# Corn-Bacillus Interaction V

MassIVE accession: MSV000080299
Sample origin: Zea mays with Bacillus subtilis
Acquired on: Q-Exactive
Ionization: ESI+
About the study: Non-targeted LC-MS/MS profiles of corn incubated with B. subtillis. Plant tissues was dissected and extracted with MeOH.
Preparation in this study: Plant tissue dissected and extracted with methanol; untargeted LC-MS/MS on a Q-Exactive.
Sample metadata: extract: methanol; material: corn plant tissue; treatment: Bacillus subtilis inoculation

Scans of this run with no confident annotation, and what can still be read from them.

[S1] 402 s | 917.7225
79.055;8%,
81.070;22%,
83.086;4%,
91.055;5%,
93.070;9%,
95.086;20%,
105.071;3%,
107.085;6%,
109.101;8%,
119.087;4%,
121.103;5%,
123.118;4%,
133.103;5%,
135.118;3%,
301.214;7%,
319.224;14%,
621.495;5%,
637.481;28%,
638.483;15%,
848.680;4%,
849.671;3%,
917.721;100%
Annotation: Peaks explained: 95.086 C7H11+, 81.070 C6H9+. Best ion formula, uncertain: C57H98NaO7+.

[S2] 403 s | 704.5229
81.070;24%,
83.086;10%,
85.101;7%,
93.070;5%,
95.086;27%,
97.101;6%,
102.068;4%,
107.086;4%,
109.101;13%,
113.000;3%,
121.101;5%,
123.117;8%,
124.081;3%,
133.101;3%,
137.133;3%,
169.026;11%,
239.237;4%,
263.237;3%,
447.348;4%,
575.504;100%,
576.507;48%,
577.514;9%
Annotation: Fragments: 575.504 C37H67O4+, 109.101 C8H13+, 95.086 C7H11+, 81.070 C6H9+. Likely formula C38H71O8P ([M+NH4]+, ion C38H75NO8P+). (p = 0.97).
Chance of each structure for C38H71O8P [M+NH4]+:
  30% CCCCCC=CCC=CCCCCCCCC(=O)OC(COC(=O)CCCCCCCCCCCCCCC)COP(=O)(O)OC
  4% CCCCCC=CCC=CCCCCCCCC(=O)OCC(COP(=O)(O)OC)OC(=O)CCCCCCCCCCCCCCC (in silico)
  66% not listed

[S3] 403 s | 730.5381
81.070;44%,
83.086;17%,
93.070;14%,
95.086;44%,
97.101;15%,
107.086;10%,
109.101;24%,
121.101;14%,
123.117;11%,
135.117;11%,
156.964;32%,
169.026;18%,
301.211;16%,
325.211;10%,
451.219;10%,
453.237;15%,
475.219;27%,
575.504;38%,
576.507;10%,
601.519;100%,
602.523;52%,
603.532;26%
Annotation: The ion is C40H77NO8P+. A better scan would help confirm this. (p = 0.94)

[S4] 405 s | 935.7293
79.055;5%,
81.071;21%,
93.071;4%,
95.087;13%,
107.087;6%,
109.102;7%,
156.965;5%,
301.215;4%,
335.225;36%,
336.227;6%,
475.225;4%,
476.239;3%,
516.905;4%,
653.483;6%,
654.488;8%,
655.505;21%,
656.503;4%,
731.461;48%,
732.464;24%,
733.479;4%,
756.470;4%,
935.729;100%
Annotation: The ion is C57H100NaO8+. A better scan would help confirm this.

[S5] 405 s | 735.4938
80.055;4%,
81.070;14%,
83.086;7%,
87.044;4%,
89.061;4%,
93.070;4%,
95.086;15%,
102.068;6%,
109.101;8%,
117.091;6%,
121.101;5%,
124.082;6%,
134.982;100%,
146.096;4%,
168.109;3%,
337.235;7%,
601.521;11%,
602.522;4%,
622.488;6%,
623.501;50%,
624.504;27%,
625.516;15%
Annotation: Best ion formula, uncertain: C40H73NaO8P+. Another ion of the same compound would help confirm this. (p = 0.86)

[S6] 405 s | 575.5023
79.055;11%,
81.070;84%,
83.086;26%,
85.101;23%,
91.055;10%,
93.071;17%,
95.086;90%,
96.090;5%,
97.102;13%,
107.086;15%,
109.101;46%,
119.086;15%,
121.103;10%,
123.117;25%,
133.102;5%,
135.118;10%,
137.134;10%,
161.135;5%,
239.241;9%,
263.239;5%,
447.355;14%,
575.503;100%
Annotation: Ranked ion formulas (unconfirmed): C37H67O4+ (69% of fragment height). The first would be C37H66O4 as [M+H]+. If C37H67O4+: assigned ions: 123.117 C9H15+, 109.101 C8H13+, 95.086 C7H11+, 85.101 C6H13+, 83.086 C6H11+, 81.070 C6H9+. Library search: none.

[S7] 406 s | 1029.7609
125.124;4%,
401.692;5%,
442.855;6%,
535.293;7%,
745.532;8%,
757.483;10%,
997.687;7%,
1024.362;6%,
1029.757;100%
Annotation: Best ion formula, uncertain: C59H106NaO12+. Another ion of the same compound would help confirm this.

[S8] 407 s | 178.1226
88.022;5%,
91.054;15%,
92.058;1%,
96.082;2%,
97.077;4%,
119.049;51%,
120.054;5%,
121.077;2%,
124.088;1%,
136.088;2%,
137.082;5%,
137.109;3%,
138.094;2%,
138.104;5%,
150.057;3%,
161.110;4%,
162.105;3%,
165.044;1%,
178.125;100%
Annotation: Mass differences fit C3H9N to 119.049. Ranked ion formulas (unconfirmed): C11H16NO+ (45% of fragment height). The first would be C11H15NO as [M+H]+. If C11H16NO+: assigned ions: 119.049 C8H7O+, 96.082 C6H10N+, 91.054 C7H7+. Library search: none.

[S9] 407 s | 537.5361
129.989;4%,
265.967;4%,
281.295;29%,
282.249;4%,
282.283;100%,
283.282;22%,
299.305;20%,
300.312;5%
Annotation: Best ion formula, uncertain: C34H69N2O2+. A better scan would help confirm this. Some main peaks are unassigned, so the spectrum may be mixed.

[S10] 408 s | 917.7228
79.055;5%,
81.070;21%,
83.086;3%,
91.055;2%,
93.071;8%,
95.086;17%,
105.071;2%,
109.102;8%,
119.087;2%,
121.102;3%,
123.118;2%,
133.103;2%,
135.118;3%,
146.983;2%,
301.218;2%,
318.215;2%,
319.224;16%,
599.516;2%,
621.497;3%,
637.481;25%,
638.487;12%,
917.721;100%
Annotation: Peaks explained: 95.086 C7H11+, 81.070 C6H9+. Best ion formula, uncertain: C57H98NaO7+.

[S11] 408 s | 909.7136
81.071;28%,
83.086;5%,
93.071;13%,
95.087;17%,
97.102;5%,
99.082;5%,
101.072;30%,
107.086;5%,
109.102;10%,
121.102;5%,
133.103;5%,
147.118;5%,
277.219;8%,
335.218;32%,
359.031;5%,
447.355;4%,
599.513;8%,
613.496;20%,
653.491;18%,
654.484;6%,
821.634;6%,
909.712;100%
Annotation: Best ion formula, uncertain: C57H97O8+. A better scan would help confirm this.

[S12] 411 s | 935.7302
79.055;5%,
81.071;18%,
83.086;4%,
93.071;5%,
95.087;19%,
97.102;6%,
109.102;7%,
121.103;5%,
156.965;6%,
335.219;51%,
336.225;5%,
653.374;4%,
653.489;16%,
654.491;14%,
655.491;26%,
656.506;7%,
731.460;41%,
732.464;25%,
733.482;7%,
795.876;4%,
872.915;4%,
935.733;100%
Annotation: The ion is C57H100NaO8+. A better scan would help confirm this.

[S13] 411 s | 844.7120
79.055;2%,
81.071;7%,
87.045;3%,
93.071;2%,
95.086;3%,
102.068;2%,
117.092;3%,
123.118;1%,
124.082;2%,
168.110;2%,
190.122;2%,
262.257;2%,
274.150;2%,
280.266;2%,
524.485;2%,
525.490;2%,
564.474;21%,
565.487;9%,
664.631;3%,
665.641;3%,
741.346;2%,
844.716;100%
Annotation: Low-mass fragments fit 117.092 C6H13O2+, 95.086 C7H11+, 93.071 C7H9+, 87.045 C4H7O2+, 81.071 C6H9+. No formula scored well. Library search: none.

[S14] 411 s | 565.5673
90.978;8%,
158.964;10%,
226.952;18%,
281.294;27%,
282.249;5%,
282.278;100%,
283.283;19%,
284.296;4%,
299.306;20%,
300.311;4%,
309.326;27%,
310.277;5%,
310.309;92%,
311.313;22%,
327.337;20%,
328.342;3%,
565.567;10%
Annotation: Main product ions: 310.309 C20H40NO+, 282.278 C18H36NO+, 281.294 C18H37N2+. [M+H]+ of C36H72N2O2; probably N-[2-(hexadecanoylamino)ethyl]octadecanamide, CCCCCCCCCCCCCCCCCC(=O)NCCNC(=O)CCCCCCCCCCCCCCC or a near isomer. (p = 0.73).
Chance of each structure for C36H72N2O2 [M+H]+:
  73% N-[2-(hexadecanoylamino)ethyl]octadecanamide, CCCCCCCCCCCCCCCCCC(=O)NCCNC(=O)CCCCCCCCCCCCCCC
  27% not listed

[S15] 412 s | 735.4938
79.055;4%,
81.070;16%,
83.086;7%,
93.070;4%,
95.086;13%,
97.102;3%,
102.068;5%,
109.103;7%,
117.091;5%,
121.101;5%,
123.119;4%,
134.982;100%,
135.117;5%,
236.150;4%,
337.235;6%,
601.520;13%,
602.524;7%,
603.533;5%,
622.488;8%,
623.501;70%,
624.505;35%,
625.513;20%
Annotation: Best ion formula, uncertain: C40H73NaO8P+. Another ion of the same compound would help confirm this. (p = 0.88)
